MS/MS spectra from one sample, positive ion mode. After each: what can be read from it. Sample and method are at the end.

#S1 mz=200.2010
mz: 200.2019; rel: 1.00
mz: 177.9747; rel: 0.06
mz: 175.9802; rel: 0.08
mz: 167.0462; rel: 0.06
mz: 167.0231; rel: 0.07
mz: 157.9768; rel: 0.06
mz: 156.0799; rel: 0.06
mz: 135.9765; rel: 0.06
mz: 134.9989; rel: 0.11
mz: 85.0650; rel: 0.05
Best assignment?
Tentative composition C12H26NO+. Retention 4.4 min.

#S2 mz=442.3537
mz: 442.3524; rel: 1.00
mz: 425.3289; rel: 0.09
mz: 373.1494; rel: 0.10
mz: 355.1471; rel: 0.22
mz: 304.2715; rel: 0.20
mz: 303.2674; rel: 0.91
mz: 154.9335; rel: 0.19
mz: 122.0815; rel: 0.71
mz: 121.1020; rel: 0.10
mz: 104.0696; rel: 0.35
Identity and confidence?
Fragments with one fitting formula: 122.0815 C4H12NO3+, 121.1020 C9H13+, 104.0696 C4H10NO2+. Retention 4.5 min.

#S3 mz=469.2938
mz: 469.2890; rel: 0.11; label: precursor
mz: 420.3203; rel: 0.09
mz: 412.2827; rel: 0.08
mz: 229.0461; rel: 0.19; label: C6H14O7P+
mz: 228.9076; rel: 0.11
mz: 216.1414; rel: 0.11
mz: 173.0219; rel: 0.23; label: C3H10O6P+
mz: 155.0094; rel: 1.00; label: C3H8O5P+
mz: 134.0072; rel: 0.08
mz: 98.9751; rel: 0.08
What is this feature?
A weak lead: LPG O-16:1, C22H45O8P, [M+H]+. This scan alone may not settle the call. (p = 0.63). Retention 5.1 min.

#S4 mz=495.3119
mz: 495.3164; rel: 0.12
mz: 229.0484; rel: 0.36
mz: 173.0482; rel: 0.06
mz: 173.0211; rel: 0.35; label: C3H10O6P+
mz: 155.0113; rel: 1.00; label: C3H8O5P+
mz: 116.9973; rel: 0.07
mz: 111.1157; rel: 0.10; label: C8H15+
mz: 97.1013; rel: 0.07; label: C7H13+
mz: 95.0870; rel: 0.10
mz: 81.0683; rel: 0.07
What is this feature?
A weak lead: LPG O-18:2, C24H47O8P, [M+H]+. This scan alone may not settle the call. (p = 0.53). Retention 5.2 min.

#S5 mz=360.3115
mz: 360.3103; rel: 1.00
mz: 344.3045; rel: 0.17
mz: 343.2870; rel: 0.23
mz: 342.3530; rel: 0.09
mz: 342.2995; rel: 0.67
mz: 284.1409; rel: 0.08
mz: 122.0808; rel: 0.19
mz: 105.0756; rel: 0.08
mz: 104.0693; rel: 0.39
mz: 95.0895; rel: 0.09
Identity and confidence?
Ion formula C20H42NO4+; adduct and structure open. Retention 5.6 min.

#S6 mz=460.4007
mz: 460.4008; rel: 1.00; label: precursor
mz: 444.3904; rel: 0.09
mz: 443.3903; rel: 0.11
mz: 442.3899; rel: 0.54; label: C26H52NO4+ (H2O lost)
mz: 412.3779; rel: 0.04; label: C25H50NO3+ (CH4O2 lost)
mz: 347.2656; rel: 0.04
mz: 343.2255; rel: 0.04
mz: 155.0200; rel: 0.04
mz: 122.0818; rel: 0.33; label: C4H12NO3+
mz: 104.0704; rel: 0.20; label: C4H10NO2+
Which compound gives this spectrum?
A weak lead: Cer 26:0;O4, C26H53NO5, [M+H]+. This scan alone may not settle the call. (p = 0.68). Retention 5.7 min.

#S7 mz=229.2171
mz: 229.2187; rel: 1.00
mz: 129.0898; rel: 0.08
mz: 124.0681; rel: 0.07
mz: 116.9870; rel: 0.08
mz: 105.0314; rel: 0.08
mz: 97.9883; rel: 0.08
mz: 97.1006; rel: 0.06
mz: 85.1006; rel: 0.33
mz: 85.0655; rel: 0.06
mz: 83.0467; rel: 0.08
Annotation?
Fragments with one fitting formula: 97.1006 C7H13+, 85.1006 C6H13+, 85.0655 C5H9O+. Formula candidates: C14H29O2+ 0.39. Retention 6.0 min.

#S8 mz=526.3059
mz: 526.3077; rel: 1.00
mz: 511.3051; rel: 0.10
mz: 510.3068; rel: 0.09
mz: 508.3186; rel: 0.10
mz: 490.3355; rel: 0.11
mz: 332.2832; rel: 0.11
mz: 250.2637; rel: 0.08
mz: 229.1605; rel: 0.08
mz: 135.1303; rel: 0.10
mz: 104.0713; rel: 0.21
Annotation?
Fragments with one fitting formula: 104.0713 C4H10NO2+. Retention 6.5 min.

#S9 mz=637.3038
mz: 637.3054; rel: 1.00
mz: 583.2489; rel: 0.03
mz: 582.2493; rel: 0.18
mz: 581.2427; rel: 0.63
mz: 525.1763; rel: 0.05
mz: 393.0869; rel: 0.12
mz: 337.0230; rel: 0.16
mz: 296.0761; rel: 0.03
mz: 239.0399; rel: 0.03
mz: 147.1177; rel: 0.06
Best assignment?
Tentative composition C23H46N6NaO13+. This scan alone may not settle the call. Retention 6.7 min.

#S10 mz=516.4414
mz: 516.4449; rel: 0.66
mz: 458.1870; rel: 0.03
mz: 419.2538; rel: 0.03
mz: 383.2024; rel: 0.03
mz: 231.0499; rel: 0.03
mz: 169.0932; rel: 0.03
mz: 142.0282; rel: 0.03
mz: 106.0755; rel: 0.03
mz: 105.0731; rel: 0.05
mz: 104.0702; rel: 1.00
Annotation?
Fragments with one fitting formula: 104.0702 C4H10NO2+. Formula candidates: C33H58NO3+ 0.32. Retention 6.7 min.

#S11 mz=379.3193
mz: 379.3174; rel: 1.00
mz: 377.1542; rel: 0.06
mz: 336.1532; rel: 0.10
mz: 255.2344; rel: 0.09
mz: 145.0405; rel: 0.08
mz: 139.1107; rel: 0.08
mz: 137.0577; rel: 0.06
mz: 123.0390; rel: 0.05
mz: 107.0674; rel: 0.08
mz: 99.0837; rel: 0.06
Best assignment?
Ion formula C22H44NaO3+; adduct and structure open. This ion alone may not settle the call. Retention 6.8 min.

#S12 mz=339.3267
mz: 321.3177; rel: 1.00
mz: 303.3045; rel: 0.86; label: C22H39+ (2 H2O lost)
mz: 209.1900; rel: 0.26; label: C14H25O+
mz: 195.1739; rel: 0.34; label: C13H23O+
mz: 125.0961; rel: 0.24; label: C8H13O+
mz: 121.1001; rel: 0.30; label: C9H13+
mz: 109.1023; rel: 0.24
mz: 97.1010; rel: 0.31; label: C7H13+
mz: 85.1000; rel: 0.35; label: C6H13+
mz: 81.0681; rel: 0.37
What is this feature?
Ion formula C22H43O2+; adduct and structure open. Likely class: Fatty Acyls. (p = 1.00). Retention 6.9 min.

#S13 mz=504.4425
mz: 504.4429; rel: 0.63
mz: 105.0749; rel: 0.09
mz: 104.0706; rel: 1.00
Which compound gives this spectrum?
Fragments with one fitting formula: 104.0706 C4H10NO2+. Formula candidates: C32H58NO3+ 0.62. Retention 6.9 min.

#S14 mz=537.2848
mz: 537.2882; rel: 1.00; label: precursor
mz: 535.2690; rel: 0.84
mz: 449.2346; rel: 0.31; label: C29H29N4O+ (C4H8O2 lost)
mz: 435.2485; rel: 0.17; label: C26H33N3O3+•
mz: 434.2304; rel: 0.27; label: C25H30N4O3+•
mz: 421.2411; rel: 0.36; label: C28H29N4+
mz: 420.2322; rel: 0.17; label: C30H30NO+
mz: 407.2240; rel: 0.30; label: C27H27N4+
mz: 392.1965; rel: 0.26; label: C23H26N3O3+
mz: 391.1887; rel: 0.28
Identity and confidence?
Ion C33H37N4O3+, likely [M+H]+ of C33H36N4O3; structure open. Likely class: Tetrapyrroles and derivatives. This scan alone may not settle the call. (p = 0.87). Retention 6.9 min.

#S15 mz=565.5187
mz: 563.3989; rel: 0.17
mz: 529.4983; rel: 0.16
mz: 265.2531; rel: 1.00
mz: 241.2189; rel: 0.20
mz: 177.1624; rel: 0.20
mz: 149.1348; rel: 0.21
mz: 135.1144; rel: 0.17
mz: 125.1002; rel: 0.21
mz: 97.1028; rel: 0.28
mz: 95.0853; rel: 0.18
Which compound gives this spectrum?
Tentative composition C36H69O4+. Retention 7.0 min.

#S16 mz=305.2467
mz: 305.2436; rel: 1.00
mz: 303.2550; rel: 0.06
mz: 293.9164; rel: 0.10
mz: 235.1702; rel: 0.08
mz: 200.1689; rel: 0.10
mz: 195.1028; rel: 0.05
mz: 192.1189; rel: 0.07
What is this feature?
Tentative composition C18H34NaO2+. This ion alone may not settle the call. Retention 7.1 min.

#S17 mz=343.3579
mz: 341.1539; rel: 0.32
mz: 153.1620; rel: 0.18
mz: 139.1483; rel: 0.16; label: C10H19+
mz: 125.1333; rel: 0.29; label: C9H17+
mz: 112.1194; rel: 0.17
mz: 111.1172; rel: 0.49; label: C8H15+
mz: 98.1036; rel: 0.18
mz: 97.1017; rel: 1.00; label: C7H13+
mz: 85.1012; rel: 0.35; label: C6H13+
mz: 83.0859; rel: 0.16; label: C6H11+
Which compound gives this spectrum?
Tentative composition C22H47O2+. (p = 0.53). Retention 7.3 min.
Possible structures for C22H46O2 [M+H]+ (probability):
  docosane-1,13-diol, CCCCCCCCCC(O)CCCCCCCCCCCCO 6%
  1,22-Docosanediol, OCCCCCCCCCCCCCCCCCCCCCCO 4%
  docosane-7,16-diol, CCCCCCC(O)CCCCCCCCC(O)CCCCCC 4%
  1,2-docosanediol, CCCCCCCCCCCCCCCCCCCCC(O)CO 4%
  docosane-1,18-diol, CCCCC(O)CCCCCCCCCCCCCCCCCO 3%
  other 79%

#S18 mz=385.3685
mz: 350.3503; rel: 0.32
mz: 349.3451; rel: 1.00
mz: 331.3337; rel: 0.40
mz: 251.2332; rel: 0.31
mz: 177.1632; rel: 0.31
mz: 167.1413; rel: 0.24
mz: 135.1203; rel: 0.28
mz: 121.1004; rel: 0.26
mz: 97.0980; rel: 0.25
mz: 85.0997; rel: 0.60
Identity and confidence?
Tentative composition C24H49O3+. This scan alone may not settle the call. Retention 7.5 min.

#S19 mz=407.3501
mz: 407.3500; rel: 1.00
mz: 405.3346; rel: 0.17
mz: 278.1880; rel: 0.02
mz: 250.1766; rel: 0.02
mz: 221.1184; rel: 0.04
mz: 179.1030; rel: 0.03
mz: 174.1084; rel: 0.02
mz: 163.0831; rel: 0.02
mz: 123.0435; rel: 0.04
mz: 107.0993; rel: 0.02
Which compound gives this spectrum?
Tentative composition C24H48NaO3+. This ion alone may not settle the call. Retention 7.5 min.

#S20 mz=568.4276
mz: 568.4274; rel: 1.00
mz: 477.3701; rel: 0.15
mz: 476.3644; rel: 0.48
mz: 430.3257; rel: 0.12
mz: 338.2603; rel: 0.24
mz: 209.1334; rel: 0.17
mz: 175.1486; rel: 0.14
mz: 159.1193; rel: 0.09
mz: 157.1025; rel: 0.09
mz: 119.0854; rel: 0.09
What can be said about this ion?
Fragments with one fitting formula: 119.0854 C9H11+. Retention 7.8 min.

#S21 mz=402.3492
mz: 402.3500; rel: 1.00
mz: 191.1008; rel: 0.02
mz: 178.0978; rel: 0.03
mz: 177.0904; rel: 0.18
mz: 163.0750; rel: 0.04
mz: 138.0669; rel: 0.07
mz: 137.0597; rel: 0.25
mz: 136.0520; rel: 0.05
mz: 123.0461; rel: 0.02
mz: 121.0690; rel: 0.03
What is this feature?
Unassigned. Retention 8.7 min.

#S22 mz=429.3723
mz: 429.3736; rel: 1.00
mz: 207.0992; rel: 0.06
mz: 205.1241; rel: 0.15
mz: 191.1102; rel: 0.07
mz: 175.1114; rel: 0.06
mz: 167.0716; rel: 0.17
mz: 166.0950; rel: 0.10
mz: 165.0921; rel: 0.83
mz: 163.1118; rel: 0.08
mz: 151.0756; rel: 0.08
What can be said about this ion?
Ion formula C29H49O2+; adduct and structure open. This scan alone may not settle the call. Retention 8.8 min.

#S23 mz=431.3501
mz: 431.3529; rel: 1.00; label: precursor
mz: 429.3761; rel: 0.61
mz: 219.1394; rel: 0.09
mz: 207.1021; rel: 0.12; label: C12H15O3+
mz: 191.1079; rel: 0.12
mz: 167.0708; rel: 0.43; label: C9H11O3+
mz: 165.0898; rel: 0.52; label: C10H13O2+
mz: 163.1124; rel: 0.12; label: C11H15O+
mz: 151.0763; rel: 0.15; label: C9H11O2+
mz: 137.0620; rel: 0.10
What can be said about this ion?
Ion formula C28H47O3+; adduct and structure open. This scan alone may not settle the call. (p = 0.91). Retention 8.8 min.

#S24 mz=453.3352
mz: 423.3279; rel: 0.07
mz: 421.2550; rel: 0.06
mz: 393.3119; rel: 0.07; label: C26H42NaO+ (C2H4O2 lost)
mz: 294.2228; rel: 0.07
mz: 209.0817; rel: 0.09
mz: 187.0368; rel: 1.00; label: C9H8NaO3+
mz: 184.8228; rel: 0.08
mz: 114.0697; rel: 0.10
mz: 97.0627; rel: 0.12; label: C4H10NaO+
mz: 81.0330; rel: 0.08; label: C5H5O+
Best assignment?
Tentative composition C28H46NaO3+. This ion alone may not settle the call. (p = 0.83). Retention 8.8 min.

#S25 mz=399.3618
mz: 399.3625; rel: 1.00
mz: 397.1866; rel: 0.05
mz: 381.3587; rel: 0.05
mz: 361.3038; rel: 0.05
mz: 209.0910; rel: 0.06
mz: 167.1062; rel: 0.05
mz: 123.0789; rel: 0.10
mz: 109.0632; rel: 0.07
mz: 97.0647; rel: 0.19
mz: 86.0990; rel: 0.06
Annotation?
Tentative composition C28H47O+. Retention 9.2 min.

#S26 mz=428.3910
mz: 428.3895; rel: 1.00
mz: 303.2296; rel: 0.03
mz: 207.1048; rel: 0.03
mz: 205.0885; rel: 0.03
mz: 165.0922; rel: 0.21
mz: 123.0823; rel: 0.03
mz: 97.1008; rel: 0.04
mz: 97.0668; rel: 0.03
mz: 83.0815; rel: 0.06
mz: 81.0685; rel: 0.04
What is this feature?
Fragments with one fitting formula: 97.1008 C7H13+. Retention 9.3 min.

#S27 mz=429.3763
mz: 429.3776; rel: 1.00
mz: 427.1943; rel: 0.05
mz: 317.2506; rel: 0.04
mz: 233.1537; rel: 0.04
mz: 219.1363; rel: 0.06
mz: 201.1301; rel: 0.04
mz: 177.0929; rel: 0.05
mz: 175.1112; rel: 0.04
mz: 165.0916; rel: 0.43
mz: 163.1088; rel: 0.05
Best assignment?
Unassigned. Retention 9.3 min.

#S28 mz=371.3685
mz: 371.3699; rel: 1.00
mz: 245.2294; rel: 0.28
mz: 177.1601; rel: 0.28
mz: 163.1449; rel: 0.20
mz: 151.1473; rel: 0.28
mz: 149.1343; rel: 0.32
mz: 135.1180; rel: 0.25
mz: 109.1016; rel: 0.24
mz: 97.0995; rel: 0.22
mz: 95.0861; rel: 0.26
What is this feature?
Fragments with one fitting formula: 151.1473 C11H19+, 109.1016 C8H13+, 95.0861 C7H11+. Retention 9.5 min.

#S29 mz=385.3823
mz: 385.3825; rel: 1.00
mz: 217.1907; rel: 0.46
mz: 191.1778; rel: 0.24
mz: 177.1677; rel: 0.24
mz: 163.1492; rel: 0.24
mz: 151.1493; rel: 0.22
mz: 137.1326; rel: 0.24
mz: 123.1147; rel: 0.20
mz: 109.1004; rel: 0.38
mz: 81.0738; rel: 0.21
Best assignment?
Tentative composition C28H49+. This scan alone may not settle the call. Some main peaks are unassigned, so the spectrum may be mixed. Retention 9.7 min.

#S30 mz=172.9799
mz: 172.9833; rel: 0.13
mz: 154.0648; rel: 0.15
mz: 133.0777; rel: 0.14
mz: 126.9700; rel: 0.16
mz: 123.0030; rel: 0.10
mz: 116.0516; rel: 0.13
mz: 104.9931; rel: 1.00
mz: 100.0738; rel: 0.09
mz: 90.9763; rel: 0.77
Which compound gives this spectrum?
Reads as salt cluster ion (C3H4O4Na3+). This scan alone may not settle the call. (p = 0.95). Retention 10.0 min.
